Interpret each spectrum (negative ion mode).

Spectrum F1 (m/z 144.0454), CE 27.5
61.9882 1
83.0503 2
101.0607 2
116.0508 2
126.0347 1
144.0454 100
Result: Composition C9H6NO-; not identified further.

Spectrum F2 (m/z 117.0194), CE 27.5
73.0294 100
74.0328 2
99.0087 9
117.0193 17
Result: Likely Succinic acid, O=C(O)CCC(=O)O (C4H6O4, [M-H]-). Estimated probability 0.73.
Peak assignments: 117.0193 = C4H5O4- (precursor); 99.0087 = C4H3O3-; 73.0294 = C3H5O2-
Chance of each structure for C4H6O4 [M-H]-: 73% Succinic acid, O=C(O)CCC(=O)O; 27% something else

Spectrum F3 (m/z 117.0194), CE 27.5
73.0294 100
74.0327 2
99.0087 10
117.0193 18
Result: Likely Succinic acid, O=C(O)CCC(=O)O (C4H6O4, [M-H]-). Estimated probability 0.73.
Peak assignments: 117.0193 = C4H5O4- (precursor); 99.0087 = C4H3O3-; 73.0294 = C3H5O2-
Chance of each structure for C4H6O4 [M-H]-: 73% Succinic acid, O=C(O)CCC(=O)O; 27% something else

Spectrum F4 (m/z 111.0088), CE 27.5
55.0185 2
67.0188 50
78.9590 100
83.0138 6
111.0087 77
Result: Ion C5H3O3-, likely [M-H]- of C5H4O3; structure open.

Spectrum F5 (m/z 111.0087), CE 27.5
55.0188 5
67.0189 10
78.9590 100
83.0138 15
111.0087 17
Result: Ion C5H3O3-, likely [M-H]- of C5H4O3; structure open. Much of the strong signal is not assigned to this ion.

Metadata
Source given for the study: Calystegia hederacea
MS platform: Q Exactive
Title: Reference metabolome of Calystegia hederacea, several tissues, redundant spectra removed
